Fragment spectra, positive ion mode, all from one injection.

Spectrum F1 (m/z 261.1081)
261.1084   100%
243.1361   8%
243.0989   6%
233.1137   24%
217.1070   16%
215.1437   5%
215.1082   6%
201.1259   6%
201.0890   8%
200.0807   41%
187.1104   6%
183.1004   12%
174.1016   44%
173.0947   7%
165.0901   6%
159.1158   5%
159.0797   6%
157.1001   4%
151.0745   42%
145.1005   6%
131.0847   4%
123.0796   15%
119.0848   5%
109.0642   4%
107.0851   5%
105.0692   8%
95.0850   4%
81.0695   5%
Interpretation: Tentative composition C13H18NaO4+. Observed at 363 s.
Peak formulas, by exact mass: 81.0695 C6H9+; 95.0850 C7H11+; 105.0692 C8H9+; 107.0851 C8H11+; 109.0642 C7H9O+; 119.0848 C9H11+; 123.0796 C8H11O+; 131.0847 C10H11+; 145.1005 C11H13+; 151.0745 C9H11O2+; 157.1001 C12H13+; 159.0797 C11H11O+; 159.1158 C12H15+; 165.0901 C10H13O2+; 173.0947 C12H13O+; 183.1004 C10H15O3+; 187.1104 C13H15O+; 201.0890 C13H13O2+; 233.1137 C12H18NaO3+; 261.1084 C13H18NaO4+ (precursor)

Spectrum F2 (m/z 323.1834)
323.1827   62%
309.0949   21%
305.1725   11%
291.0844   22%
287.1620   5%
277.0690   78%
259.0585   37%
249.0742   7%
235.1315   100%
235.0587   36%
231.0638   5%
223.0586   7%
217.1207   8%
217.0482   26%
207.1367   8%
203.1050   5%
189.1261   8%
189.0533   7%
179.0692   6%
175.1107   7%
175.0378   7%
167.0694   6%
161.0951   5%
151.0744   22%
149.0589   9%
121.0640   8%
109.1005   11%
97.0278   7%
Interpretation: Tentative composition C18H27O5+. Much of the strong signal is not assigned to this ion. Observed at 365 s.

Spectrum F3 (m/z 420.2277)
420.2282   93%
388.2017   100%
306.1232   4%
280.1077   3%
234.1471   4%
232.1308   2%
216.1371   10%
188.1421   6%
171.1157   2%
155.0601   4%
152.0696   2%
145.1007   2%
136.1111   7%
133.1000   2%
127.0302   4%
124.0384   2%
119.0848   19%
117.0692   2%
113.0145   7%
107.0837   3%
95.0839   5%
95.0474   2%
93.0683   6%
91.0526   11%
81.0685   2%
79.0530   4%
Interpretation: Neutral losses: CH4O to 388.2017. Low-mass fragments fit 136.1111 C9H14N+, 119.0848 C9H11+. No formula scored well. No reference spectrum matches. Observed at 366 s.

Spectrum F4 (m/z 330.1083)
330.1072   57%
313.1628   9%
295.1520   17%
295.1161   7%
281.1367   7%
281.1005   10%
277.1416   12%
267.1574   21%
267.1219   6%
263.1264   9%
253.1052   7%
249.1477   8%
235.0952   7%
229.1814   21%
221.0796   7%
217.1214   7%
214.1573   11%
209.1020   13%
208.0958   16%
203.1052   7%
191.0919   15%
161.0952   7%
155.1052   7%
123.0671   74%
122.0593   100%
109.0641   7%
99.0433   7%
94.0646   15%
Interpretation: Low-mass fragments fit 155.1052 C9H15O2+, 122.0593 C7H8NO+, 109.0641 C7H9O+, 99.0433 C5H7O2+, 94.0646 C6H8N+. No formula scored well. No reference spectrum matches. Observed at 366 s.

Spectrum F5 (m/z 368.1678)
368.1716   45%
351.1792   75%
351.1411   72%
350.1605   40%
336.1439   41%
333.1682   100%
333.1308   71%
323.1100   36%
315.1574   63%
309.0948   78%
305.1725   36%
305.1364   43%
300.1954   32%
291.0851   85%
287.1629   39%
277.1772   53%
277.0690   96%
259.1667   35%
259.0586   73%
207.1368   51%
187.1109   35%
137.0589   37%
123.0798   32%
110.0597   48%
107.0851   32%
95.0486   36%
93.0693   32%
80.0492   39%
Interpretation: Ion formula C18H26NO7+; adduct and structure open. Another ion of the same compound would help confirm this. Observed at 368 s.
Peak formulas, by exact mass: 80.0492 C5H6N+; 93.0693 C7H9+; 95.0486 C6H7O+; 107.0851 C8H11+; 110.0597 C6H8NO+; 123.0798 C8H11O+; 137.0589 C8H9O2+; 187.1109 C13H15O+; 207.1368 C13H19O2+; 259.1667 C17H23O2+; 277.1772 C17H25O3+; 291.0851 C15H15O6+; 305.1364 C17H21O5+; 309.0948 C15H17O7+; 323.1100 C16H19O7+; 333.1308 C18H21O6+; 351.1411 C18H23O7+; 368.1716 C18H26NO7+ (precursor)

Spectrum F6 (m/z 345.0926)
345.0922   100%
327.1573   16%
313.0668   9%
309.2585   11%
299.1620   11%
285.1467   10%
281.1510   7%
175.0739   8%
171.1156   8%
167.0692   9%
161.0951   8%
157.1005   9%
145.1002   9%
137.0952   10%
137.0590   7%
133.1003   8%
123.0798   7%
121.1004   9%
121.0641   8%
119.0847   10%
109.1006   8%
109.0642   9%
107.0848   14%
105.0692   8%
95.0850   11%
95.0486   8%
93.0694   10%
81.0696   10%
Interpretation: Tentative composition C16H18NaO7+. Observed at 368 s.
Peak formulas, by exact mass: 81.0696 C6H9+; 93.0694 C7H9+; 95.0486 C6H7O+; 95.0850 C7H11+; 105.0692 C8H9+; 107.0848 C8H11+; 109.0642 C7H9O+; 109.1006 C8H13+; 119.0847 C9H11+; 121.0641 C8H9O+; 121.1004 C9H13+; 123.0798 C8H11O+; 133.1003 C10H13+; 137.0590 C8H9O2+; 137.0952 C9H13O+; 145.1002 C11H13+; 157.1005 C12H13+; 161.0951 C11H13O+; 167.0692 C9H11O3+; 171.1156 C13H15+; 175.0739 C11H11O2+; 313.0668 C15H14NaO6+; 345.0922 C16H18NaO7+ (precursor)

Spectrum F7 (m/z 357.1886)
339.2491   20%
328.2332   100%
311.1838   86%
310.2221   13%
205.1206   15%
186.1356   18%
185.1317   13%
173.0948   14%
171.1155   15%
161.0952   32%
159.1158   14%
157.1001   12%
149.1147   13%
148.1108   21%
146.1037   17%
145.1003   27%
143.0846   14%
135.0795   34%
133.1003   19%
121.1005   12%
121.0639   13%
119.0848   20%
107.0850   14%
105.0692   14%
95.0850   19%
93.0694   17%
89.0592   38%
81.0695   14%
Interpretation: Likely formula C18H28O7 ([M+H]+, ion C18H29O7+). Observed at 368 s.
Peak formulas, by exact mass: 81.0695 C6H9+; 89.0592 C4H9O2+; 93.0694 C7H9+; 95.0850 C7H11+; 105.0692 C8H9+; 107.0850 C8H11+; 119.0848 C9H11+; 121.0639 C8H9O+; 121.1005 C9H13+; 133.1003 C10H13+; 135.0795 C9H11O+; 143.0846 C11H11+; 145.1003 C11H13+; 157.1001 C12H13+; 159.1158 C12H15+; 161.0952 C11H13O+; 171.1155 C13H15+; 173.0948 C12H13O+; 185.1317 C14H17+; 205.1206 C13H17O2+; 311.1838 C17H27O5+

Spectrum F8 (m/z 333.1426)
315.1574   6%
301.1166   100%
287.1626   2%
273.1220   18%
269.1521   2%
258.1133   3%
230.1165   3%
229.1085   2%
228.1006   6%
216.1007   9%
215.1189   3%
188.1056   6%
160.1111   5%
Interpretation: Likely formula C17H20N2O5 ([M+H]+, ion C17H21N2O5+). Observed at 369 s.
Peak formulas, by exact mass: 160.1111 C11H14N+; 188.1056 C12H14NO+; 216.1007 C13H14NO2+; 228.1006 C14H14NO2+; 273.1220 C15H17N2O3+; 301.1166 C16H17N2O4+

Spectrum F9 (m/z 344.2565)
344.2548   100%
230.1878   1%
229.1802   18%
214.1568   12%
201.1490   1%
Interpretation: Tentative composition C22H34NO2+. Observed at 370 s.
Peak formulas, by exact mass: 214.1568 C15H20N+; 229.1802 C16H23N+•; 344.2548 C22H34NO2+ (precursor)

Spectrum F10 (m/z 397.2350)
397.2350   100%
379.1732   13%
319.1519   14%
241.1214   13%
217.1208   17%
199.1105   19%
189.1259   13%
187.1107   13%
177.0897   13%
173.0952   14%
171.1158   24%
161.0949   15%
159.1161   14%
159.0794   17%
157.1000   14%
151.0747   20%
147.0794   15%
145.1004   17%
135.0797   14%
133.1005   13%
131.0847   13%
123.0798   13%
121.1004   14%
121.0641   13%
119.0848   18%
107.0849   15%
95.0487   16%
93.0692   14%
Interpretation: Likely formula C25H32O4 ([M+H]+, ion C25H33O4+). Likely class: Prenol lipids. Observed at 371 s.
Peak formulas, by exact mass: 93.0692 C7H9+; 95.0487 C6H7O+; 107.0849 C8H11+; 119.0848 C9H11+; 121.0641 C8H9O+; 121.1004 C9H13+; 123.0798 C8H11O+; 131.0847 C10H11+; 133.1005 C10H13+; 135.0797 C9H11O+; 145.1004 C11H13+; 147.0794 C10H11O+; 151.0747 C9H11O2+; 157.1000 C12H13+; 159.0794 C11H11O+; 159.1161 C12H15+; 161.0949 C11H13O+; 171.1158 C13H15+; 173.0952 C12H13O+; 177.0897 C11H13O2+; 187.1107 C13H15O+; 189.1259 C13H17O+; 199.1105 C14H15O+; 217.1208 C14H17O2+; 241.1214 C16H17O2+; 397.2350 C25H33O4+ (precursor)

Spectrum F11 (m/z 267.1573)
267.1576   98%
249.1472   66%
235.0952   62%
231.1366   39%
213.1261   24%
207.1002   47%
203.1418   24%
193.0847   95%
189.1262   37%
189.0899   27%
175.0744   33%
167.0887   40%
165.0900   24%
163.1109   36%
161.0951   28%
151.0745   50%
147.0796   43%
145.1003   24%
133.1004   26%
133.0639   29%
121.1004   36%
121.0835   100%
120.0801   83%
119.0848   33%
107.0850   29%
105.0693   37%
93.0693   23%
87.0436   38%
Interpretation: Neutral losses: H2O to 249.1472, 2 H2O to 231.1366, CH2O2 + H2O to 203.1418, C6H10O4 to 121.1004. Low-mass fragments fit 165.0900 C10H13O2+, 163.1109 C11H15O+, 151.0745 C9H11O2+, 145.1003 C11H13+, 133.1004 C10H13+, 121.1004 C9H13+, 120.0801 C8H10N+, 119.0848 C9H11+, 107.0850 C8H11+, 105.0693 C8H9+, 93.0693 C7H9+, 87.0436 C4H7O2+. Commonly read as 120.0801 (phenylalanine immonium), though other structures fit. No formula scored well. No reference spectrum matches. Observed at 372 s.

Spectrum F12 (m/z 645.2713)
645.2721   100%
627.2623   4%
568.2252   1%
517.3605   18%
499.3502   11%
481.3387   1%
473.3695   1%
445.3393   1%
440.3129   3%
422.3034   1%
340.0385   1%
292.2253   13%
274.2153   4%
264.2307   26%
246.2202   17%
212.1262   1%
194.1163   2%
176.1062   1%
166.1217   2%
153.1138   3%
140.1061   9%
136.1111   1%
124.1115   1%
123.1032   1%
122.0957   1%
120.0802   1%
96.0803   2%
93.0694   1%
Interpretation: Neutral losses: H2O to 627.2623. Low-mass fragments fit 166.1217 C10H16NO+, 140.1061 C8H14NO+, 136.1111 C9H14N+, 122.0957 C8H12N+, 96.0803 C6H10N+. No formula scored well. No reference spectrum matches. Observed at 374 s.

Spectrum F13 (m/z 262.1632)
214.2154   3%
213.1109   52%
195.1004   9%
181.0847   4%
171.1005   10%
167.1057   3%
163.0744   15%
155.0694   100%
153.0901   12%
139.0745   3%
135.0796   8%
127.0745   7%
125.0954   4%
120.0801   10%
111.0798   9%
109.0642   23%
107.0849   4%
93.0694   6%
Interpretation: Likely formula C12H20O5 ([M+NH4]+, ion C12H24NO5+). Observed at 375 s.
Peak formulas, by exact mass: 93.0694 C7H9+; 107.0849 C8H11+; 109.0642 C7H9O+; 111.0798 C7H11O+; 127.0745 C7H11O2+; 135.0796 C9H11O+; 153.0901 C9H13O2+; 163.0744 C10H11O2+; 171.1005 C9H15O3+; 181.0847 C10H13O3+; 195.1004 C11H15O3+; 213.1109 C11H17O4+

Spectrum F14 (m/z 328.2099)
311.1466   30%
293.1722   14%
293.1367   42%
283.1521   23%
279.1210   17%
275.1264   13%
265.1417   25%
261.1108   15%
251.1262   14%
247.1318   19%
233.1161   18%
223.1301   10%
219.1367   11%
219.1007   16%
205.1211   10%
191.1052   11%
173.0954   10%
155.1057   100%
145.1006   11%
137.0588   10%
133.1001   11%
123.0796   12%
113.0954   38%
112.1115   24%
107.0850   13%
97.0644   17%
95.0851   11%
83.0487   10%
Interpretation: Neutral losses: H2O + NH3 to 293.1722, C2H7N to 283.1521. Low-mass fragments fit 155.1057 C9H15O2+, 145.1006 C11H13+, 137.0588 C8H9O2+, 133.1001 C10H13+, 123.0796 C8H11O+, 113.0954 C7H13O+, 112.1115 C7H14N+, 107.0850 C8H11+, 97.0644 C6H9O+, 95.0851 C7H11+, 83.0487 C5H7O+. No formula scored well. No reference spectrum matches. Observed at 378 s.

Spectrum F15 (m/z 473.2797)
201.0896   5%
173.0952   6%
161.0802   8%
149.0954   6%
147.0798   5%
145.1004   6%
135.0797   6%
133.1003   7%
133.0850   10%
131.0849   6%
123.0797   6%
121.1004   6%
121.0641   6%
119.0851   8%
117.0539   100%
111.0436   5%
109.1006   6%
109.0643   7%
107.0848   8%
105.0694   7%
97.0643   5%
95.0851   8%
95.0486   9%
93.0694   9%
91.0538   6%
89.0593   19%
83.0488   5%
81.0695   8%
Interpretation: Low-mass fragments fit 161.0802 C7H13O4+, 149.0954 C10H13O+, 145.1004 C11H13+, 135.0797 C9H11O+, 133.1003 C10H13+, 133.0850 C6H13O3+, 131.0849 C10H11+, 123.0797 C8H11O+, 121.1004 C9H13+, 121.0641 C8H9O+, 119.0851 C9H11+, 117.0539 C5H9O3+, 111.0436 C6H7O2+, 109.1006 C8H13+, 109.0643 C7H9O+, 107.0848 C8H11+, 105.0694 C8H9+, 97.0643 C6H9O+, 95.0851 C7H11+, 95.0486 C6H7O+, 93.0694 C7H9+, 91.0538 C7H7+, 89.0593 C4H9O2+, 83.0488 C5H7O+, 81.0695 C6H9+. Commonly read as 89.0593 (polyethylene glycol unit), though other structures fit. No formula scored well. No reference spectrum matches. Observed at 381 s.

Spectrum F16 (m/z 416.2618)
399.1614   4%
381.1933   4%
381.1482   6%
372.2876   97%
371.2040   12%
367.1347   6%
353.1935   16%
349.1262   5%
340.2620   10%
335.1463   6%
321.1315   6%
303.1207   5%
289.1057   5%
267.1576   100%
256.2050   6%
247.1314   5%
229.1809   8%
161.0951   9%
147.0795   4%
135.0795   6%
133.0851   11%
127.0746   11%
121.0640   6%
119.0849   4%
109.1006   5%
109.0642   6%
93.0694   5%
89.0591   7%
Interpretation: Neutral losses: C2H7N to 371.2040. Low-mass fragments fit 135.0795 C9H11O+, 133.0851 C6H13O3+, 127.0746 C7H11O2+, 121.0640 C8H9O+, 109.0642 C7H9O+, 93.0694 C7H9+, 89.0591 C4H9O2+. No formula scored well. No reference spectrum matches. Observed at 385 s.

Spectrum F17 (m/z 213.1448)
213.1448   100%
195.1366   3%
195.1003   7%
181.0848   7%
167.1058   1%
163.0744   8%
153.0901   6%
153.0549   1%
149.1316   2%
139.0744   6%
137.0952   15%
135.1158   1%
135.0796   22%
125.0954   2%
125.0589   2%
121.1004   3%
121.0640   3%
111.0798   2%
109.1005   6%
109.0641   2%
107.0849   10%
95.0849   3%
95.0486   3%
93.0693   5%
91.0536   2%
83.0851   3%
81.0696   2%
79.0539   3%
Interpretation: Low-mass fragments fit 167.1058 C10H15O2+, 153.0901 C9H13O2+, 139.0744 C8H11O2+, 137.0952 C9H13O+. No formula scored well. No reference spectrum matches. Observed at 392 s.

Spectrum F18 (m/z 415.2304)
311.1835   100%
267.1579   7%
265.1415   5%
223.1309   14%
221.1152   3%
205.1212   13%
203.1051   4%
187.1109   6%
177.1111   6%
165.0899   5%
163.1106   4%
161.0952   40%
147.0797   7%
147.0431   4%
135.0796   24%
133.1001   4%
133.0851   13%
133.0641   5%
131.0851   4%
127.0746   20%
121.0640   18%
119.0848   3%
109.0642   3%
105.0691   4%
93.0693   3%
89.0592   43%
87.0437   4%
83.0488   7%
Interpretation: Tentative composition C21H35O8+. Observed at 393 s.
Peak formulas, by exact mass: 83.0488 C5H7O+; 87.0437 C4H7O2+; 89.0592 C4H9O2+; 121.0640 C8H9O+; 127.0746 C7H11O2+; 133.0641 C9H9O+; 133.0851 C6H13O3+; 133.1001 C10H13+; 135.0796 C9H11O+; 147.0431 C9H7O2+; 147.0797 C10H11O+; 161.0952 C11H13O+; 165.0899 C10H13O2+; 177.1111 C8H17O4+; 187.1109 C13H15O+; 203.1051 C13H15O2+; 205.1212 C13H17O2+; 223.1309 C13H19O3+; 265.1415 C15H21O4+; 267.1579 C15H23O4+; 311.1835 C17H27O5+

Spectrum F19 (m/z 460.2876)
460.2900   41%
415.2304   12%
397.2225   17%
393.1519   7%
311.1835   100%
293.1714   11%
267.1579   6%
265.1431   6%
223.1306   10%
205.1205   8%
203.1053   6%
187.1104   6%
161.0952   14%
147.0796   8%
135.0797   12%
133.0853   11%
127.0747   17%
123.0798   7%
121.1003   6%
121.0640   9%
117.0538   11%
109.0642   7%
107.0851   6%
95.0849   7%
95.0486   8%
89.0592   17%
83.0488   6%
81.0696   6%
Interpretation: Likely formula C23H38O8 ([M+NH4]+, ion C23H42NO8+). Observed at 393 s.
Peak formulas, by exact mass: 81.0696 C6H9+; 83.0488 C5H7O+; 89.0592 C4H9O2+; 95.0486 C6H7O+; 95.0849 C7H11+; 107.0851 C8H11+; 109.0642 C7H9O+; 117.0538 C5H9O3+; 121.0640 C8H9O+; 121.1003 C9H13+; 123.0798 C8H11O+; 127.0747 C7H11O2+; 133.0853 C6H13O3+; 135.0797 C9H11O+; 147.0796 C10H11O+; 161.0952 C11H13O+; 187.1104 C13H15O+; 203.1053 C13H15O2+; 205.1205 C13H17O2+; 223.1306 C13H19O3+; 267.1579 C15H23O4+; 311.1835 C17H27O5+; 415.2304 C21H35O8+; 460.2900 C23H42NO8+ (precursor)

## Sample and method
Source given for the study: environmental samples
MS platform: Q Exactive
Preparation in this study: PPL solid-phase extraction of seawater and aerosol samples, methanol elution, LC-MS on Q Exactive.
Run details: time: bloom 3; material: seawater dissolved organic matter; extract: PPL solid-phase extraction, methanol elution
Data set: IIN - MART2018 Sea Spray Aerosol
Tags: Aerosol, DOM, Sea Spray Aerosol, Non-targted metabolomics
